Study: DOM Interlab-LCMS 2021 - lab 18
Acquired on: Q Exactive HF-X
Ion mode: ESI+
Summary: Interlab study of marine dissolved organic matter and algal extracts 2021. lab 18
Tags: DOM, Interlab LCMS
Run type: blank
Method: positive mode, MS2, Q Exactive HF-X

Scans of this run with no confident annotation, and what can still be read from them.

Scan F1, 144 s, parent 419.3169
'149.0236' '999' "C8H5O3+"
'71.0863' '982' "C5H11+"
'85.1018' '607' "C6H13+"
'57.0706' '384' "C4H9+"
'90.9773' '59'
'150.0267' '54'
'72.0896' '52'
'248.9009' '50'
'80.9485' '44'
'86.1051' '43'
'167.0343' '43' "C8H7O4+"
Assignment: C26H43O4+; most likely C26H42O4 as [M+H]+. No structure assigned. Likely class: Benzene and substituted derivatives. Confidence 0.97.
Candidates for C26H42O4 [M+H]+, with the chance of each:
- Diisononyl phthalate, CC(C)CCCCCCOC(=O)c1ccccc1C(=O)OCCCCCCC(C)C 0.30
- Bis(3,5,5-trimethylhexyl) phthalate, CC(CCOC(=O)c1ccccc1C(=O)OCCC(C)CC(C)(C)C)CC(C)(C)C 0.05
- bis(2,4-dimethylheptyl) benzene-1,2-dicarboxylate, CCCC(C)CC(C)COC(=O)c1ccccc1C(=O)OCC(C)CC(C)CCC 0.03
- not listed 0.62

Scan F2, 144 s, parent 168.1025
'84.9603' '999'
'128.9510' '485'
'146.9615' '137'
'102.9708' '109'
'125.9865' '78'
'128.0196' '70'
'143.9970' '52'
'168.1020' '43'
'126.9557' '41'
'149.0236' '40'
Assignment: Ion formula probably C9H14NO2+. Possibly formed in the source. Much of the strong signal is not assigned to this ion.

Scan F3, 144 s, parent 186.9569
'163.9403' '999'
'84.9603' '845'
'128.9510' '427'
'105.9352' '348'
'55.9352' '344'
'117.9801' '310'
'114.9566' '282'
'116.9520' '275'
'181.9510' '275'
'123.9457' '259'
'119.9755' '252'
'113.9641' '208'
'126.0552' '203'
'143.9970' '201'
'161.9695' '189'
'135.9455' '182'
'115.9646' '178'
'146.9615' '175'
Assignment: Reads as inorganic or metal-containing ion. Confidence 0.80.

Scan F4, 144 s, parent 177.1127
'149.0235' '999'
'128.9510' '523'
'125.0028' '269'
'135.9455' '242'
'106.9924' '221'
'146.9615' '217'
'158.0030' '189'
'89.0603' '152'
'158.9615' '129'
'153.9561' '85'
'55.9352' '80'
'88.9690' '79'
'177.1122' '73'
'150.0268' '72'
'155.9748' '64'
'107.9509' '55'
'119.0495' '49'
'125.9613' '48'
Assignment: Ion formula probably C8H17O4+. Much of the strong signal is not assigned to this ion.

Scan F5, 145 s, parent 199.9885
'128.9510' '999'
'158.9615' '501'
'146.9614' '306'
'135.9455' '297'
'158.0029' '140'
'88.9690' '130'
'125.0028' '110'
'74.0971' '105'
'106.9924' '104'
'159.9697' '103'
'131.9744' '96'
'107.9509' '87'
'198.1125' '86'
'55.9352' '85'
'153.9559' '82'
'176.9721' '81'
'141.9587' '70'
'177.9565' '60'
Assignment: Reads as inorganic or metal-containing ion. Confidence 0.80.

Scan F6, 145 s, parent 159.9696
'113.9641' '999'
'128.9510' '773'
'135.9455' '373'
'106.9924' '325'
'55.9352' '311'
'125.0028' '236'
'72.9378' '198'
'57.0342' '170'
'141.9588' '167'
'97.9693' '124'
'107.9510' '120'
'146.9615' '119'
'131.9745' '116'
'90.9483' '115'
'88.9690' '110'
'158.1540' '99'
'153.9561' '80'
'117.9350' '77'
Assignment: Reads as inorganic or metal-containing ion. Confidence 0.80.

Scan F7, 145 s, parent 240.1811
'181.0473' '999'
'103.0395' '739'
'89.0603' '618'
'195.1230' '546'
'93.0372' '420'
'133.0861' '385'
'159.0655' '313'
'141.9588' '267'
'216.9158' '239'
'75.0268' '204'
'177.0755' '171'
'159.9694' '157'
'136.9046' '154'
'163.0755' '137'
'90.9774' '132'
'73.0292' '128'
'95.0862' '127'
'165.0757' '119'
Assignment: Ion formula probably C10H26NO5+. The call may need more than this one scan.

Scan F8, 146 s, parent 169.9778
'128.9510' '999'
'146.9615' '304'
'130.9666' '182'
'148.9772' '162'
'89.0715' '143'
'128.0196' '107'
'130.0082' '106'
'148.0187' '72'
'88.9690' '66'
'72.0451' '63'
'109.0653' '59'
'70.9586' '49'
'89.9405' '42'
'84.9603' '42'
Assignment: Probably not a sample metabolite as such: iron adduct ion, FeC4H6N2O2+. This scan alone may not settle the call. Confidence 0.95.

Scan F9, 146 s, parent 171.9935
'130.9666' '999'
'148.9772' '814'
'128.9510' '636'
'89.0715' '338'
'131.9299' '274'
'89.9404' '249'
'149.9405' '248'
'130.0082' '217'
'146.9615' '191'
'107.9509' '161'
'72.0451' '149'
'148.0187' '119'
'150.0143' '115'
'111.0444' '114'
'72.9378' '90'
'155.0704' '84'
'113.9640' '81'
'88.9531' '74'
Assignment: Reads as inorganic or metal-containing ion. Confidence 0.80.

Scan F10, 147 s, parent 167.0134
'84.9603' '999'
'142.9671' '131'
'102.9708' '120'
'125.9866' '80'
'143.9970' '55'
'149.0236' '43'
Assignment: Reads as inorganic or metal-containing ion. Confidence 0.80.

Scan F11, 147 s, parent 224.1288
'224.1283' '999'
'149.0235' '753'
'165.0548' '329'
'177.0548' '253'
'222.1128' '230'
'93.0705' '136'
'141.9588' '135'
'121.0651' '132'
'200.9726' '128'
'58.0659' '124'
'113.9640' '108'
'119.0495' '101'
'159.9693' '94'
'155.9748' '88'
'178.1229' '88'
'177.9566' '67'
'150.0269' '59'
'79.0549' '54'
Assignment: Ion formula probably C12H18NO3+. Another ion of the same compound would help confirm this.

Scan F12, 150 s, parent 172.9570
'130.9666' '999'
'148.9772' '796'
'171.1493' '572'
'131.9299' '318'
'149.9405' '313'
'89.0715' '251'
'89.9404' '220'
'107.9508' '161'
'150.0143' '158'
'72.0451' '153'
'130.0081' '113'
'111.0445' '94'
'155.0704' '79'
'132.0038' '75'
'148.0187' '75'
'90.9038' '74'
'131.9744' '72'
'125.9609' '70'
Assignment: Not annotated.

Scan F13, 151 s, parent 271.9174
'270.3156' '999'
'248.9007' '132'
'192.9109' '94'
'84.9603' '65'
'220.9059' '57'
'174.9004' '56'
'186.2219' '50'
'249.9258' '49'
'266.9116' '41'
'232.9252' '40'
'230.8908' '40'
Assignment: Reads as inorganic or metal-containing ion. Confidence 0.80.

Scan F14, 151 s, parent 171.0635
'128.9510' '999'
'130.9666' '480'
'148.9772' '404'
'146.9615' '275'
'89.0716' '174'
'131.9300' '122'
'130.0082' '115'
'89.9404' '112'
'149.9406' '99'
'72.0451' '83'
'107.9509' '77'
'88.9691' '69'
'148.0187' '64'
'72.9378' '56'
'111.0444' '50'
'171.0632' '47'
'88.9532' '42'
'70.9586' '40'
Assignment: Ion formula probably C6H12NaO4+. The call may need more than this one scan. Much of the strong signal is not assigned to this ion.

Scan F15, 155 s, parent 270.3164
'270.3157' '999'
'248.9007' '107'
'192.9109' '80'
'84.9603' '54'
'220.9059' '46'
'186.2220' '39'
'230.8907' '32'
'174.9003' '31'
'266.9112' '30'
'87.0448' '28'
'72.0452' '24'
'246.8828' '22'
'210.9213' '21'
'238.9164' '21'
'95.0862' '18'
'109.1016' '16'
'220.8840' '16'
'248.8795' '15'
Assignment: Ion formula probably C18H40N+.

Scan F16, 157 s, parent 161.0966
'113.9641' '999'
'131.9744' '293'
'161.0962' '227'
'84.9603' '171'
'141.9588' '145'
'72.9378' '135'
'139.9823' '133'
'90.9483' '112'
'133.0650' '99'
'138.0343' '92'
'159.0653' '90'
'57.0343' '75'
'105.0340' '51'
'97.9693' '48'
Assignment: Ion formula probably C11H13O+. The call may need more than this one scan. Much of the strong signal is not assigned to this ion.

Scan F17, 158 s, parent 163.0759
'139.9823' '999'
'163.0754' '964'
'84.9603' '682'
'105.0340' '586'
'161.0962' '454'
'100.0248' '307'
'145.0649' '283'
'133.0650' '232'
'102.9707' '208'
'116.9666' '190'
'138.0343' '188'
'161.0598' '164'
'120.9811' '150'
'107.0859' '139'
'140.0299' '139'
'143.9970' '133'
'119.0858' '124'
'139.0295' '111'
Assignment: C10H11O2+; most likely C10H10O2 as [M+H]+. No structure assigned.

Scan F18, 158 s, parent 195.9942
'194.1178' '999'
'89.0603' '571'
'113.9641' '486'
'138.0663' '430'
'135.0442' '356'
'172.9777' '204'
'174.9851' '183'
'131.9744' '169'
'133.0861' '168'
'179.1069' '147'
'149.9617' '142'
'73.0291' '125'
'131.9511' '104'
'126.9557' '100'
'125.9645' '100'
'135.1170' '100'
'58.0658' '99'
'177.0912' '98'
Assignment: Unassigned.

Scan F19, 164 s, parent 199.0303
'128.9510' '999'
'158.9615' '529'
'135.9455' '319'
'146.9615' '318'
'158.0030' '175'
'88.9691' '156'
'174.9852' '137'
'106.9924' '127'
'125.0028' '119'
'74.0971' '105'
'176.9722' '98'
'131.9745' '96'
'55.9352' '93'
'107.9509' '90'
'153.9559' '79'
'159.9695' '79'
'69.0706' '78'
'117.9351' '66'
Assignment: Reads as inorganic or metal-containing ion. Confidence 0.80.

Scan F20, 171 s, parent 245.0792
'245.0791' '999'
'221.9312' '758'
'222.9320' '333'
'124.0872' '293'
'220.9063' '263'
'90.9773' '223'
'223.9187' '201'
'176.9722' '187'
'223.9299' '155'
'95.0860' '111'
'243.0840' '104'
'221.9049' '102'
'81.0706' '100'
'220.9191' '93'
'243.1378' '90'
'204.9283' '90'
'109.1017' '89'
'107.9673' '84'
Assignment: The ion is C12H14NaO4+. Another ion of the same compound would help confirm this.

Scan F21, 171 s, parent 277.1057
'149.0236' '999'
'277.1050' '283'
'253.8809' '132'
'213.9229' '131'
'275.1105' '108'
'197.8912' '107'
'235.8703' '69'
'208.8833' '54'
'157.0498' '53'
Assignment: The ion is C10H22KO6+. Another ion of the same compound would help confirm this.

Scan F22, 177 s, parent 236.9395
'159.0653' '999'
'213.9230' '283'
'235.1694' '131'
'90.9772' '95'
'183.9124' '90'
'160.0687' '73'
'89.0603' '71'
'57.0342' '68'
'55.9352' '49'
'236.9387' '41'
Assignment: No confident match or formula.

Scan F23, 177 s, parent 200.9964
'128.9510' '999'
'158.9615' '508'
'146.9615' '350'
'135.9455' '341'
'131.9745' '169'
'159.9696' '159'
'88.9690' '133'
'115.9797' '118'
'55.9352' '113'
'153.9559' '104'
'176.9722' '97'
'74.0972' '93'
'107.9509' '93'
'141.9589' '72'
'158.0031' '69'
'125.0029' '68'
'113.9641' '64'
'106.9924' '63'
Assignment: Reads as inorganic or metal-containing ion. Confidence 0.80.

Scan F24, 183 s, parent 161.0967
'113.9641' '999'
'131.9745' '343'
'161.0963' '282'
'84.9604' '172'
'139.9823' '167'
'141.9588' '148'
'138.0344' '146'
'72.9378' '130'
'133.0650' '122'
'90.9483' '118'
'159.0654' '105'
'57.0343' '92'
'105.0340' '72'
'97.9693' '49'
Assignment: Ion formula probably C11H13O+. The call may need more than this one scan. Much of the strong signal is not assigned to this ion.

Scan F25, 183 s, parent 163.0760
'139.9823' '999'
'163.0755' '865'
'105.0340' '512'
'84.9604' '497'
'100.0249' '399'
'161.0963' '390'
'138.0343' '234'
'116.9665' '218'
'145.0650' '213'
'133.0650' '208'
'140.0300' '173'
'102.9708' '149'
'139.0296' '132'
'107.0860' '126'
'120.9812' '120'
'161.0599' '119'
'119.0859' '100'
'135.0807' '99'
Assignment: Ion formula probably C10H11O2+.
